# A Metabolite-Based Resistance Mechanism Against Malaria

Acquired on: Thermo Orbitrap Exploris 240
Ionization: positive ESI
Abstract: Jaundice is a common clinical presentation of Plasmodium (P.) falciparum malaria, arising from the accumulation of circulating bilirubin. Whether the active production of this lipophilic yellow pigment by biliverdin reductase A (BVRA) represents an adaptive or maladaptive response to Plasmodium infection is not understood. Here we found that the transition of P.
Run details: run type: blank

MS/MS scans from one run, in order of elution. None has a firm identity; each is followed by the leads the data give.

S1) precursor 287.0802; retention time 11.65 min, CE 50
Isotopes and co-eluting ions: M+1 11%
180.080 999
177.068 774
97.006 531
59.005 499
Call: Ion formula probably C9H21O6P2+. A better scan would help confirm this.

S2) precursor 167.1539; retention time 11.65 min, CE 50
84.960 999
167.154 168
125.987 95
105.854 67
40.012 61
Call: Likely inorganic or metal-containing ion. A better scan would help confirm this. Estimated probability 0.78. The spectrum may be mixed.

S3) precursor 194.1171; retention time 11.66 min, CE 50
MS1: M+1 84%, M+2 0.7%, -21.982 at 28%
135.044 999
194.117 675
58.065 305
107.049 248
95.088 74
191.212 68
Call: Mass differences fit C3H9N to 135.044.

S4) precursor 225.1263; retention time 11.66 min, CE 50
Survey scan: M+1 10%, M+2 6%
58.065 999 C3H8N+
168.069 626 C5H14NO3S+
225.127 413 precursor
127.876 182
221.222 180
125.854 174
Call: Ion formula probably C8H21N2O3S+. Estimated probability 0.85.

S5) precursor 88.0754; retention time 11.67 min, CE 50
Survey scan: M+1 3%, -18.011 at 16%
88.076 999 precursor
70.065 435 C4H8N+
43.018 208 C2H3O+
46.075 79
42.995 75
Call: C4H10NO+; most likely C4H9NO as [M+H]+. No structure assigned. Estimated probability 0.74.
Chance of each structure for C4H9NO [M+H]+: 2-(1-Aziridinyl)ethanol, OCCN1CC1 (0.20); 3-aminobut-3-en-2-ol, C=C(N)C(C)O (0.03); not listed (0.77)

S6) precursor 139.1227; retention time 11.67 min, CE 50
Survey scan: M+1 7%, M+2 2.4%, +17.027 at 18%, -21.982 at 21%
139.123 999 precursor
92.110 129
111.092 90 C6H11N2+
98.097 72 C6H12N+
121.039 69
70.065 66 C4H8N+
Call: The ion is C8H15N2+. Estimated probability 0.99.

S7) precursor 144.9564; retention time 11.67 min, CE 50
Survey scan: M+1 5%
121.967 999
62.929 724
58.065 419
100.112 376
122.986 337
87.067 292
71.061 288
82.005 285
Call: Likely inorganic or metal-containing ion. Estimated probability 0.80.

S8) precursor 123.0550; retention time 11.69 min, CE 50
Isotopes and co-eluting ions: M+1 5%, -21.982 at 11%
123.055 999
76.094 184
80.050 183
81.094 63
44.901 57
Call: The ion is C6H7N2O+. A better scan would help confirm this.
